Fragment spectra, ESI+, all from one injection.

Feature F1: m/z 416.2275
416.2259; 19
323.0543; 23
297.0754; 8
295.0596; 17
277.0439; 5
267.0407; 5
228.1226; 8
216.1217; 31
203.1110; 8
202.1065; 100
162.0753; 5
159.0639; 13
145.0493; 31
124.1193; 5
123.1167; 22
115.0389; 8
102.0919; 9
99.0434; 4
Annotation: Likely formula C20H33NO8 ([M+H]+, ion C20H34NO8+). Retention 3.0 min.
Peak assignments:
- m/z 99.0434 C5H7O2+
- m/z 102.0919 C5H12NO+
- m/z 115.0389 C5H7O3+
- m/z 123.1167 C9H15+
- m/z 145.0493 C6H9O4+
- m/z 159.0639 C7H11O4+
- m/z 162.0753 C6H12NO4+
- m/z 202.1065 C9H16NO4+
- m/z 216.1217 C10H18NO4+
- m/z 228.1226 C11H18NO4+
- m/z 416.2259 precursor
Chance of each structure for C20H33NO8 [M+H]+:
- 21% COC(=O)CCC(=O)OC1CC(C)(C)N(CCOC(=O)CCC(=O)O)C(C)(C)C1 (in silico)
- 79% other

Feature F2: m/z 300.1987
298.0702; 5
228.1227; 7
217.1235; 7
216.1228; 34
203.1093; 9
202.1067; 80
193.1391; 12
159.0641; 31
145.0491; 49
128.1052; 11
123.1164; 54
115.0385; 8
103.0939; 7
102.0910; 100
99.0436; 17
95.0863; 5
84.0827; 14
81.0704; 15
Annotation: Reads as magnesium adduct ion (MgC12H31NO4Na+). Retention 3.0 min.

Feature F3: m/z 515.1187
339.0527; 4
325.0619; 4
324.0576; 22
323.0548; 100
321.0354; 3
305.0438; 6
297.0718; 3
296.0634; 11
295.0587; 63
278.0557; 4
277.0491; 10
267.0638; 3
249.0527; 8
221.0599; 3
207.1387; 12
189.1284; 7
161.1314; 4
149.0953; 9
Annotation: Likely formula C25H22O12 ([M+H]+, ion C25H23O12+). Retention 3.0 min.
Peak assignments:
- m/z 149.0953 C10H13O+
- m/z 249.0527 C16H9O3+
- m/z 277.0491 C17H9O4+
- m/z 295.0587 C17H11O5+
- m/z 323.0548 C18H11O6+
- m/z 339.0527 C11H15O12+

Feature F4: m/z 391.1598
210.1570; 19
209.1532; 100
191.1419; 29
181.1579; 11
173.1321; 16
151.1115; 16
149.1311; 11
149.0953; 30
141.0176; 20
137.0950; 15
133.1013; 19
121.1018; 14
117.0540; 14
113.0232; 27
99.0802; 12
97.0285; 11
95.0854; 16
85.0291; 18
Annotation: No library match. Candidate ion formulas, none certain: C17H27O10+ (score 0.84, explains 95%); C18H23N4O6+ (score 0.12, explains 95%). The first would be C17H26O10 as [M+H]+. Under C17H27O10+: fragment formulas: 209.1532 C13H21O2+, 191.1419 C13H19O+, 181.1579 C12H21O+, 173.1321 C13H17+, 151.1115 C10H15O+, 149.1311 C11H17+, 149.0953 C10H13O+, 141.0176 C6H5O4+, 137.0950 C9H13O+, 133.1013 C10H13+, 121.1018 C9H13+, 117.0540 C5H9O3+, 113.0232 C5H5O3+, 99.0802 C6H11O+, 97.0285 C5H5O2+, 95.0854 C7H11+, 85.0291 C4H5O2+. Retention 3.0 min.

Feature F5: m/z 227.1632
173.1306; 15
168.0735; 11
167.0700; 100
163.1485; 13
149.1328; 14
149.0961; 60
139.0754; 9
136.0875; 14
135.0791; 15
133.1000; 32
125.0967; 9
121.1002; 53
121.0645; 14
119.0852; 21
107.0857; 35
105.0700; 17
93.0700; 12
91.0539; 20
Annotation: Likely formula C13H22O3 ([M+H]+, ion C13H23O3+). Retention 3.1 min.
Peak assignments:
- m/z 91.0539 C7H7+
- m/z 93.0700 C7H9+
- m/z 105.0700 C8H9+
- m/z 107.0857 C8H11+
- m/z 119.0852 C9H11+
- m/z 121.0645 C8H9O+
- m/z 121.1002 C9H13+
- m/z 133.1000 C10H13+ (C3H10O3 lost)
- m/z 136.0875 C9H12O+•
- m/z 139.0754 C8H11O2+ (C5H12O lost)
- m/z 149.0961 C10H13O+ (C3H10O2 lost)
- m/z 149.1328 C11H17+ (C2H6O3 lost)
- m/z 163.1485 C12H19+ (CH2O2 + H2O lost)
Chance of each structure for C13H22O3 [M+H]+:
- 7% 9-Epiblumenol B, CC1=CC(=O)CC(C)(C)C1(O)CCC(C)O
- 5% CC1=C(CCC(C)O)C(C)(C)CC(O)C1=O
- 88% other

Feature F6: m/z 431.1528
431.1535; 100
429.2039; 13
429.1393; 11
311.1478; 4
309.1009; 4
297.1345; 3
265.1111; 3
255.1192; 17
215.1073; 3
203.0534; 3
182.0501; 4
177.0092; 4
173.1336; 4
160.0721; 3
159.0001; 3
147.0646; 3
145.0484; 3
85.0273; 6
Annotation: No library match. Formula: undetermined. Precursor loses C6H8O6 to 255.1192. Low-mass fragments fit 85.0273 C4H5O2+. Retention 3.1 min.

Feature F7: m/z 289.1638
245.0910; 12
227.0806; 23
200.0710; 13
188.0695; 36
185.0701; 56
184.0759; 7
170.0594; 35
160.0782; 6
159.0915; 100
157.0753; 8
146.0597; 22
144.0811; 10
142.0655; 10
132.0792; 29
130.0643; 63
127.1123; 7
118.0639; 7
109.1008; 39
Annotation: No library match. Formula: undetermined. Precursor loses C6H12O6 to 109.1008. Low-mass fragments fit 157.0753 C10H9N2+, 130.0643 C9H8N+, 127.1123 C8H15O+, 118.0639 C8H8N+, 109.1008 C8H13+. Often a marker: 130.0643 (indole methylene); isomers are possible. Retention 3.1 min.

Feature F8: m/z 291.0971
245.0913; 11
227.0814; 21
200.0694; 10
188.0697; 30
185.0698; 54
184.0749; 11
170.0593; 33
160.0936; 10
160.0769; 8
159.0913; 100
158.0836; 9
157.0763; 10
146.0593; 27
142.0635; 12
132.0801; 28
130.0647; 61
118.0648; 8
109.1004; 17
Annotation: Tentatively Malonyltryptophan, O=C(O)CC(=O)NC(Cc1c[nH]c2ccccc12)C(=O)O (C14H14N2O5, [M+H]+). Class: Carboxylic acids and derivatives. Retention 3.1 min.
Peak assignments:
- m/z 118.0648 C8H8N+
- m/z 130.0647 C9H8N+
- m/z 132.0801 C9H10N+
- m/z 146.0593 C9H8NO+
- m/z 157.0763 C10H9N2+
- m/z 159.0913 C10H11N2+
- m/z 170.0593 C11H8NO+
- m/z 184.0749 C12H10NO+
- m/z 185.0698 C11H9N2O+
- m/z 188.0697 C11H10NO2+
- m/z 200.0694 C12H10NO2+ (C2H5NO3 lost)
- m/z 227.0814 C13H11N2O2+ (CH2O2 + H2O lost)
- m/z 245.0913 C13H13N2O3+ (CH2O2 lost)
Chance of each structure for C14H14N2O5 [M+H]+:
- 66% Malonyltryptophan, O=C(O)CC(=O)NC(Cc1c[nH]c2ccccc12)C(=O)O
- 34% other

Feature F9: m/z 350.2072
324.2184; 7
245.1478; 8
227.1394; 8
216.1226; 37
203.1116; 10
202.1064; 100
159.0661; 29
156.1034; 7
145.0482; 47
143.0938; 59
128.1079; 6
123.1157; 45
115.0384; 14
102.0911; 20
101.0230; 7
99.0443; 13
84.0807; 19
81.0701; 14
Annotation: Likely formula C18H27N3O4 ([M+H]+, ion C18H28N3O4+). This scan alone may not settle the call. Retention 3.2 min.
Peak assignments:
- m/z 81.0701 C6H9+
- m/z 84.0807 C5H10N+
- m/z 99.0443 C5H7O2+
- m/z 101.0230 C4H5O3+
- m/z 102.0911 C5H12NO+
- m/z 115.0384 C5H7O3+
- m/z 123.1157 C9H15+
- m/z 145.0482 C6H9O4+
- m/z 202.1064 C9H16NO4+
- m/z 216.1226 C10H18NO4+
- m/z 227.1394 C11H19N2O3+
- m/z 245.1478 C11H21N2O4+

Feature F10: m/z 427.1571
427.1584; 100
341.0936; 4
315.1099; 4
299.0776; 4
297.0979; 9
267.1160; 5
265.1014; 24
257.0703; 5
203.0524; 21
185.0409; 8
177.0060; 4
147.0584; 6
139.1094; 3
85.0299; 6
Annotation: Tentative composition C18H28NaO10+. This scan alone may not settle the call. Retention 3.2 min.

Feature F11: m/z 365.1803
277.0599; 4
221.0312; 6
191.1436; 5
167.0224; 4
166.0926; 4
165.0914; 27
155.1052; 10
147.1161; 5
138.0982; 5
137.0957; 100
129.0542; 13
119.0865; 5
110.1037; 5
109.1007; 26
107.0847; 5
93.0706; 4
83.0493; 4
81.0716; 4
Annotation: Likely formula C16H28O9 ([M+H]+, ion C16H29O9+). Retention 3.3 min.
Peak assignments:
- m/z 107.0847 C8H11+
- m/z 109.1007 C8H13+
- m/z 129.0542 C6H9O3+
- m/z 137.0957 C9H13O+
- m/z 147.1161 C11H15+
- m/z 155.1052 C9H15O2+
- m/z 165.0914 C10H13O2+
- m/z 191.1436 C13H19O+
Chance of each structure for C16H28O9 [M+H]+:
- 12% CC(=CCCC(C)CC(=O)O)C(=O)OCC(O)C(O)C(O)C(O)CO (in silico)
- 88% other

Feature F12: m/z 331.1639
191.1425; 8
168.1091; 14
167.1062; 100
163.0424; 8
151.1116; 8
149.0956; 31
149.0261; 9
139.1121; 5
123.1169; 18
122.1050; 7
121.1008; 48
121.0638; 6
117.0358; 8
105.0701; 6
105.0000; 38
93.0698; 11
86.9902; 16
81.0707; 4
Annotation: Tentative composition C18H23N2O4+. This ion alone may not settle the call. Retention 3.3 min.
Peak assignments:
- m/z 93.0698 C7H9+
- m/z 105.0701 C8H9+
- m/z 121.0638 C8H9O+
- m/z 121.1008 C9H13+
- m/z 123.1169 C9H15+
- m/z 139.1121 C9H15O+
- m/z 149.0956 C10H13O+
- m/z 151.1116 C10H15O+
- m/z 167.1062 C10H15O2+
- m/z 191.1425 C13H19O+

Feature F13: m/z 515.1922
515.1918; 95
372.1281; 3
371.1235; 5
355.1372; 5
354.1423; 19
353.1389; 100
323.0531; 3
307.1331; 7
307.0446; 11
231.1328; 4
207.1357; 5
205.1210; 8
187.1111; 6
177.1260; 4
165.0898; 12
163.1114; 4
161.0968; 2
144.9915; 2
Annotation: Tentative composition C22H36NaO10S+. Retention 3.3 min.
Peak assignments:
- m/z 163.1114 C11H15O+
- m/z 165.0898 C10H13O2+
- m/z 187.1111 C13H15O+
- m/z 205.1210 C13H17O2+
- m/z 207.1357 C11H20NaO2+
- m/z 307.0446 C9H16NaO8S+
- m/z 307.1331 C15H24NaO3S+
- m/z 353.1389 C16H26NaO5S+
- m/z 515.1918 precursor

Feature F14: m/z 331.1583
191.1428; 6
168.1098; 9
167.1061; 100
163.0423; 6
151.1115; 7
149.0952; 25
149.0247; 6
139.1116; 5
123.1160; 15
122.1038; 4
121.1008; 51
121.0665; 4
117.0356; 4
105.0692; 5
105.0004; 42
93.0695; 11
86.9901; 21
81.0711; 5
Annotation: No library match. Formula: undetermined. Low-mass fragments fit 151.1115 C10H15O+, 123.1160 C9H15+, 121.1008 C9H13+, 105.0692 C8H9+, 93.0695 C7H9+. Retention 3.3 min.

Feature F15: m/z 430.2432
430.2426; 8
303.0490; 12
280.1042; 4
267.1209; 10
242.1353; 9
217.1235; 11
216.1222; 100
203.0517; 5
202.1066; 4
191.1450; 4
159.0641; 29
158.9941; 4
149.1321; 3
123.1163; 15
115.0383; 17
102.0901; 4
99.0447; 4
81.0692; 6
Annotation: [M+H]+ of C21H35NO8, probably COC(=O)CCC(=O)OCCN1C(C)(C)CC(OC(=O)CCC(=O)OC)CC1(C)C. Class: Carboxylic acids and derivatives. Retention 3.4 min.
Peak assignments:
- m/z 81.0692 C6H9+
- m/z 99.0447 C5H7O2+
- m/z 115.0383 C5H7O3+
- m/z 123.1163 C9H15+
- m/z 159.0641 C7H11O4+
- m/z 202.1066 C9H16NO4+
- m/z 216.1222 C10H18NO4+
- m/z 267.1209 C14H19O5+
- m/z 430.2426 precursor
Chance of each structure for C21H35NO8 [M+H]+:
- 76% COC(=O)CCC(=O)OCCN1C(C)(C)CC(OC(=O)CCC(=O)OC)CC1(C)C
- 24% other

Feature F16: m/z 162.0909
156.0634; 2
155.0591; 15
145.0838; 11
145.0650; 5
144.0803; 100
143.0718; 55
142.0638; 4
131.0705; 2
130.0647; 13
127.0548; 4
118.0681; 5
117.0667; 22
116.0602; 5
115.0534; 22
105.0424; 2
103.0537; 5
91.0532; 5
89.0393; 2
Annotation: [M+H]+ of C10H11NO, probably Indole-3-ethanol, OCCc1c[nH]c2ccccc12. Class: Indoles and derivatives. Retention 3.4 min.
Peak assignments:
- m/z 91.0532 C7H7+ (C3H5NO lost)
- m/z 103.0537 C8H7+ (C2H5NO lost)
- m/z 115.0534 C9H7+ (CH5NO lost)
- m/z 130.0647 C9H8N+ indolylmethyl (quinolinium)
- m/z 143.0718 C10H9N+•
- m/z 144.0803 C10H10N+ (H2O lost)
- m/z 145.0650 C10H9O+ (NH3 lost)
Chance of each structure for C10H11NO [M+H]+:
- 77% Indole-3-ethanol, OCCc1c[nH]c2ccccc12
- 23% other

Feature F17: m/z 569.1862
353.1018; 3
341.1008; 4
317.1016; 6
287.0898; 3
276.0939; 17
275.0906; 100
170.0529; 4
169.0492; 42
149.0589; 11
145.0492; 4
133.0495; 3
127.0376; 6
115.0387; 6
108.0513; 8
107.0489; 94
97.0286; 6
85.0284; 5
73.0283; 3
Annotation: Likely formula C26H32O14 ([M+H]+, ion C26H33O14+). Class: Flavonoids. Retention 3.5 min.
Peak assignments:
- m/z 85.0284 C4H5O2+
- m/z 97.0286 C5H5O2+
- m/z 107.0489 C7H7O+
- m/z 115.0387 C5H7O3+
- m/z 127.0376 C6H7O3+
- m/z 149.0589 C9H9O2+
- m/z 169.0492 C8H9O4+
- m/z 275.0906 C15H15O5+
- m/z 317.1016 C17H17O6+
Chance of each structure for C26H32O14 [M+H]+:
- 30% O=C(CCc1ccc(O)cc1)c1c(O)cc(O)cc1OC1OC(COC2OCC(O)C(O)C2O)C(O)C(O)C1O
- 4% Phloretin xylosyl-galactoside, O=C(CCc1ccc(O)cc1)c1c(O)cc(O)cc1OC1OC(CO)C(O)C(O)C1OC1OC(CO)C(O)C1O
- 66% other

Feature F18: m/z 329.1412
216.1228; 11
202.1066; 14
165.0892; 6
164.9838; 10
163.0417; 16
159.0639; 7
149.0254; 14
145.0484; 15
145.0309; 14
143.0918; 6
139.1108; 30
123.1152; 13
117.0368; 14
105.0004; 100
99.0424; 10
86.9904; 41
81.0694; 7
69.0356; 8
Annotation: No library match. Formula: undetermined. Low-mass fragments fit 143.0918 C5H11N4O+, 81.0694 C6H9+. Retention 3.5 min.

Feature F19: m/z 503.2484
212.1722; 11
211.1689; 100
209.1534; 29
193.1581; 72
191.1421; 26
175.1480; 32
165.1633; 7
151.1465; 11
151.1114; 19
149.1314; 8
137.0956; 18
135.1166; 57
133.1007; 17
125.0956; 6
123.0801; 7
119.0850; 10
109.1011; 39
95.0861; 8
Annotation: Tentative composition C24H39O11+. Class: Fatty Acyls. Retention 3.5 min.
Peak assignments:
- m/z 95.0861 C7H11+
- m/z 109.1011 C8H13+
- m/z 119.0850 C9H11+
- m/z 123.0801 C8H11O+
- m/z 125.0956 C8H13O+
- m/z 133.1007 C10H13+
- m/z 135.1166 C10H15+
- m/z 137.0956 C9H13O+
- m/z 149.1314 C11H17+
- m/z 151.1114 C10H15O+
- m/z 165.1633 C12H21+
- m/z 175.1480 C13H19+
- m/z 191.1421 C13H19O+
- m/z 193.1581 C13H21O+
- m/z 209.1534 C13H21O2+
- m/z 211.1689 C13H23O2+

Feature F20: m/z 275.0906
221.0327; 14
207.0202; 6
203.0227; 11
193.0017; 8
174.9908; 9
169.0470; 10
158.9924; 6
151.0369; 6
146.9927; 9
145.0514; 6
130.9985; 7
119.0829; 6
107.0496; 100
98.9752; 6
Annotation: Likely phloretin, O=C(CCc1ccc(O)cc1)c1c(O)cc(O)cc1O or a close isomer (C15H14O5, [M+H]+). Class: Linear 1,3-diarylpropanoids. Retention 3.5 min.
Peak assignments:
- m/z 107.0496 C7H7O+
Chance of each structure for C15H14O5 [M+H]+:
- 42% phloretin, O=C(CCc1ccc(O)cc1)c1c(O)cc(O)cc1O
- 58% other

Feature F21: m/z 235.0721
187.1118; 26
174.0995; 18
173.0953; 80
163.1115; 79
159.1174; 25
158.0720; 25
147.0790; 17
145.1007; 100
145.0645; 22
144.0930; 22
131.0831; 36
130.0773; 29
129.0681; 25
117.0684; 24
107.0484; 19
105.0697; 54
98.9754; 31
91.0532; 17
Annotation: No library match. Formula: undetermined. Low-mass fragments fit 105.0697 C8H9+, 91.0532 C7H7+. Often a marker: 91.0532 (benzyl or tropylium); isomers are possible. Retention 3.6 min.

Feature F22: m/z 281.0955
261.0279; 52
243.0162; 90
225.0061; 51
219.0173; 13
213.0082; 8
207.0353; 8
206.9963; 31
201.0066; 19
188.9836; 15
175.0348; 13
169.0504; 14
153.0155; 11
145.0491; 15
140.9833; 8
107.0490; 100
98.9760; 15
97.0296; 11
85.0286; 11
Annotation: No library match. Formula: undetermined. Low-mass fragments fit 107.0490 C7H7O+, 85.0286 C4H5O2+. Retention 3.6 min.

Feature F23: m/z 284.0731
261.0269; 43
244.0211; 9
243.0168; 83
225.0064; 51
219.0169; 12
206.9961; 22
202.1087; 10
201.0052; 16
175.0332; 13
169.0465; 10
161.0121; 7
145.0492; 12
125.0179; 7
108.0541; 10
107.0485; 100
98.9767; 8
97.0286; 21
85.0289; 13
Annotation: Reads as metal adduct ion. Retention 3.6 min.

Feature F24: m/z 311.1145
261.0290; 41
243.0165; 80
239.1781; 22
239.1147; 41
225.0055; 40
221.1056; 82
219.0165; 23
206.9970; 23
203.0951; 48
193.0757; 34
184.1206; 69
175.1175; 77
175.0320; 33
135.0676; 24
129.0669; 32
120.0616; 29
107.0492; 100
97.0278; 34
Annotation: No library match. Formula: undetermined. Low-mass fragments fit 107.0492 C7H7O+. Retention 3.7 min.

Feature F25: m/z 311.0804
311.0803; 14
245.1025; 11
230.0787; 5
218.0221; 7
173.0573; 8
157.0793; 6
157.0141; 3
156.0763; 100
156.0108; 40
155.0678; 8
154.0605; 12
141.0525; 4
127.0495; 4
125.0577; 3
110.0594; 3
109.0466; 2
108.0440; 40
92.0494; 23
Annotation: [M+H]+ of C12H14N4O4S, probably Sulfadimethoxine, COc1cc(NS(=O)(=O)c2ccc(N)cc2)nc(OC)n1. Class: Benzene and substituted derivatives. Retention 3.9 min.
Peak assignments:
- m/z 92.0494 C6H6N+
- m/z 108.0440 C6H6NO+
- m/z 154.0605 C6H8N3O2+
- m/z 156.0108 C6H6NO2S+
- m/z 156.0763 C6H10N3O2+
- m/z 218.0221 C6H8N3O4S+ (C6H7N lost)
- m/z 245.1025 C12H13N4O2+ (H2O2S lost)
- m/z 311.0803 precursor
Chance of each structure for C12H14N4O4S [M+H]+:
- 79% Sulfadimethoxine, COc1cc(NS(=O)(=O)c2ccc(N)cc2)nc(OC)n1
- 9% sulphamoprine, COc1cc(OC)nc(NS(=O)(=O)c2ccc(N)cc2)n1
- 5% Sulfadoxine, COc1ncnc(NS(=O)(=O)c2ccc(N)cc2)c1OC
- 7% other

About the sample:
Source given for the study: food metagenome
MS platform: maXis
This injection: latitude and longitude as deposited: 33.07 N, 116.59 W; extract: methanol; strain: apple variety Fuji; time: day 18 of fermentation; method: C18 reverse phase, positive ESI, maXis Impact HD; material: supernatant from fermenting juice
Data set: GFOP - Food - Plate1-26;28
Keywords: Food, Global FoodOmics, GFOP, Beverage
MassIVE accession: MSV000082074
